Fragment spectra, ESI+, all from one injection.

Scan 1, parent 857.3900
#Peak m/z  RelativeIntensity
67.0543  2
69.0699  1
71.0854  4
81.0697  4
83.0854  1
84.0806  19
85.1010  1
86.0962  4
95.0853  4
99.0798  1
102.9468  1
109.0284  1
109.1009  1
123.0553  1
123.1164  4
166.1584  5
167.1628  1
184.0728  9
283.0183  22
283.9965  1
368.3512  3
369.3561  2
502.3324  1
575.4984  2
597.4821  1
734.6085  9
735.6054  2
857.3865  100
Fragments with one fitting formula: 166.1584 C11H20N+, 123.1164 C9H15+, 109.1009 C8H13+, 99.0798 C6H11O+, 95.0853 C7H11+, 86.0962 C5H12N+, 84.0806 C5H10N+, 83.0854 C6H11+, 81.0697 C6H9+, 71.0854 C5H11+, 67.0543 C5H7+. Eluted at 8.3 min.

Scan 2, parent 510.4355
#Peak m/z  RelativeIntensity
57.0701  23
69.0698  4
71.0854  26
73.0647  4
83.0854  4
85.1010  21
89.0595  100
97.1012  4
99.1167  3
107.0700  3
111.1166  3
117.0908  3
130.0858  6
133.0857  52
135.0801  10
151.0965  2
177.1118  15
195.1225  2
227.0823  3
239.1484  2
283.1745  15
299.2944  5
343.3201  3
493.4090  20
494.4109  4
Tentatively CCCCCCCCCCCCCCCOCCOCCOCCOCCOCCOCCO or a related isomer (C27H56O7, [M+NH4]+). (p = 0.56). Eluted at 8.4 min.
Peak formulas, by exact mass: m/z 57.0701 C4H9+; m/z 71.0854 C5H11+; m/z 83.0854 C6H11+; m/z 85.1010 C6H13+; m/z 97.1012 C7H13+; m/z 135.0801 C9H11O+; m/z 283.1745 C12H27O7+; m/z 493.4090 C27H57O7+ (loss of NH3)
Possible structures for C27H56O7 [M+NH4]+ (probability): 0.56 CCCCCCCCCCCCCCCOCCOCCOCCOCCOCCOCCO; 0.44 not listed

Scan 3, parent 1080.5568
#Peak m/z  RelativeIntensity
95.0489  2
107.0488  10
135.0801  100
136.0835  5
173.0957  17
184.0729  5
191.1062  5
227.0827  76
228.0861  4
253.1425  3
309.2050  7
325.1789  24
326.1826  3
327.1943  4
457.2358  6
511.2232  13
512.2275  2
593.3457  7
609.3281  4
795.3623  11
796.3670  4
Fragments with one fitting formula: 135.0801 C9H11O+, 107.0488 C7H7O+. Eluted at 8.5 min.

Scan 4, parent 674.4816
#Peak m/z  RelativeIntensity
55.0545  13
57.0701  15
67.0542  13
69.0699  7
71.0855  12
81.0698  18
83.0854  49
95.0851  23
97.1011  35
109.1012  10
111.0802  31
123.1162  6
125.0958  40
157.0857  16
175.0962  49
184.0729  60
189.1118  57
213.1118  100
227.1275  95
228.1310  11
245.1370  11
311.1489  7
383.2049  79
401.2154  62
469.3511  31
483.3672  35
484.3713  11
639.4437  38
Ranked ion formulas (unconfirmed): C36H68NO10+ (score 0.80, explains 93%). The first would be C36H64O10 as [M+NH4]+. If C36H68NO10+: peaks explained: 639.4437 C36H63O9+, 483.3672 C28H51O6+, 469.3511 C27H49O6+, 401.2154 C20H33O8+, 311.1489 C16H23O6+, 245.1370 C12H21O5+, 227.1275 C12H19O4+, 213.1118 C11H17O4+, 189.1118 C9H17O4+, 175.0962 C8H15O4+, 157.0857 C8H13O3+, 125.0958 C8H13O+, 123.1162 C9H15+, 111.0802 C7H11O+, 109.1012 C8H13+, 97.1011 C7H13+, 95.0851 C7H11+, 83.0854 C6H11+, 81.0698 C6H9+, 71.0855 C5H11+, 69.0699 C5H9+, 67.0542 C5H7+, 57.0701 C4H9+, 55.0545 C4H7+. Losses from the precursor: H2O + NH3 to 639.4437. Eluted at 8.9 min.

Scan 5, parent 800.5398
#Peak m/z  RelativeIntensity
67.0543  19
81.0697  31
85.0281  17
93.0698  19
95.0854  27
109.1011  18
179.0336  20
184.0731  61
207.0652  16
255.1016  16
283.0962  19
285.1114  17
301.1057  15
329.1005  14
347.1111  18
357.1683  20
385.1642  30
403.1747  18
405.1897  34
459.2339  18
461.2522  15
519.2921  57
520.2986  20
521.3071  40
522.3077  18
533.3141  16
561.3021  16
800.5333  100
Fragments with one fitting formula: 109.1011 C8H13+, 95.0854 C7H11+, 93.0698 C7H9+, 85.0281 C4H5O2+, 81.0697 C6H9+, 67.0543 C5H7+. Eluted at 9.9 min.

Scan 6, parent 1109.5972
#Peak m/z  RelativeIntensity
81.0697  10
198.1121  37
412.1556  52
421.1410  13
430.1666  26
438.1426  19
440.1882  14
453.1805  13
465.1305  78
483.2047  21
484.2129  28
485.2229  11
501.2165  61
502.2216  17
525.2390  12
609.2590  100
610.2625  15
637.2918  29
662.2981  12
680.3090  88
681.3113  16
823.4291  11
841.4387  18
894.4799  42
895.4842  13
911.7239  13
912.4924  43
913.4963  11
Fragments with one fitting formula: 81.0697 C6H9+. Eluted at 10.1 min.

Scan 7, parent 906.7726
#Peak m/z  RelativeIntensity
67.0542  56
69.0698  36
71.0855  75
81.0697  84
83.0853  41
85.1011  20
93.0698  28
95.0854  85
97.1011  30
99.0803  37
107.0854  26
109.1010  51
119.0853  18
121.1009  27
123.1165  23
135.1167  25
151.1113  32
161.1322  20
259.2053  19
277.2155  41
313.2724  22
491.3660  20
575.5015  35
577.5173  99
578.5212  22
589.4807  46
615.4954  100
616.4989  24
Ion formula C55H104NO8+; adduct and structure open. (p = 0.93). Eluted at 10.8 min.
Peak formulas, by exact mass: m/z 67.0542 C5H7+; m/z 69.0698 C5H9+; m/z 71.0855 C5H11+; m/z 81.0697 C6H9+; m/z 83.0853 C6H11+; m/z 85.1011 C6H13+; m/z 93.0698 C7H9+; m/z 95.0854 C7H11+; m/z 97.1011 C7H13+; m/z 99.0803 C6H11O+; m/z 107.0854 C8H11+; m/z 109.1010 C8H13+; m/z 119.0853 C9H11+; m/z 121.1009 C9H13+; m/z 123.1165 C9H15+; m/z 135.1167 C10H15+; m/z 151.1113 C10H15O+; m/z 161.1322 C12H17+; m/z 259.2053 C18H27O+; m/z 277.2155 C18H29O2+; m/z 313.2724 C19H37O3+; m/z 491.3660 C37H47+; m/z 575.5015 C37H67O4+; m/z 577.5173 C37H69O4+; m/z 589.4807 C37H65O5+

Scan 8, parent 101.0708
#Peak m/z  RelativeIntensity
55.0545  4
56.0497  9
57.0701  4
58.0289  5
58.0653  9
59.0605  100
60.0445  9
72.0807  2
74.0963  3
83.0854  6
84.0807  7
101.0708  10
Likely formula C4H8N2O ([M+H]+, ion C4H9N2O+). Class: Carboxylic acids and derivatives. (p = 0.90). Eluted at 11.5 min.
Peak formulas, by exact mass: m/z 56.0497 C3H6N+ (loss of CH3NO); m/z 58.0289 C2H4NO+ (loss of C2H5N); m/z 58.0653 C3H8N+ (loss of HNCO); m/z 59.0605 C2H7N2+ (loss of C2H2O); m/z 60.0445 C2H6NO+ (loss of C2H3N); m/z 101.0708 precursor
Possible structures for C4H8N2O [M+H]+ (probability): 0.20 CC(=O)N(C)C=N (in silico); 0.80 not listed

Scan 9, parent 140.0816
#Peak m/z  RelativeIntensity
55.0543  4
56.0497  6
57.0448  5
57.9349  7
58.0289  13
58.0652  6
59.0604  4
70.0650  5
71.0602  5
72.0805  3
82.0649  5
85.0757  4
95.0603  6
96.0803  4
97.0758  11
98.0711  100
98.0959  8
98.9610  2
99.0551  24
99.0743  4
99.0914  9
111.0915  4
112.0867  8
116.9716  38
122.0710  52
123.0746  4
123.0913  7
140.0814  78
Likely formula C6H9N3O ([M+H]+, ion C6H10N3O+). (p = 0.85). Eluted at 12.0 min.
Peak formulas, by exact mass: m/z 56.0497 C3H6N+ (loss of C3H4N2O); m/z 57.0448 C2H5N2+ (loss of C4H5NO); m/z 58.0289 C2H4NO+ (loss of C4H6N2); m/z 58.0652 C3H8N+ (loss of C3H2N2O); m/z 70.0650 C4H8N+ (loss of C2H2N2O); m/z 71.0602 C3H7N2+ (loss of C3H3NO); m/z 82.0649 C5H8N+ (loss of CH2N2O); m/z 95.0603 C5H7N2+ (loss of CH3NO); m/z 97.0758 C5H9N2+ (loss of HNCO); m/z 98.0711 C4H8N3+ (loss of C2H2O); m/z 99.0551 C4H7N2O+ (loss of C2H3N); m/z 112.0867 C5H10N3+ (loss of CO); m/z 122.0710 C6H8N3+ (loss of H2O); m/z 140.0814 precursor

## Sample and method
MS platform: Q Exactive
Study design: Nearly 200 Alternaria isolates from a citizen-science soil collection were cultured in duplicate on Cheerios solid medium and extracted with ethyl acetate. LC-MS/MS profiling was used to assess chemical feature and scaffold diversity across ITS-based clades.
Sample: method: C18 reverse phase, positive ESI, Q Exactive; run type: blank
Study: Chemical and Genetic Fungal Diversity
Keywords: LCMS, ALTERNARIA
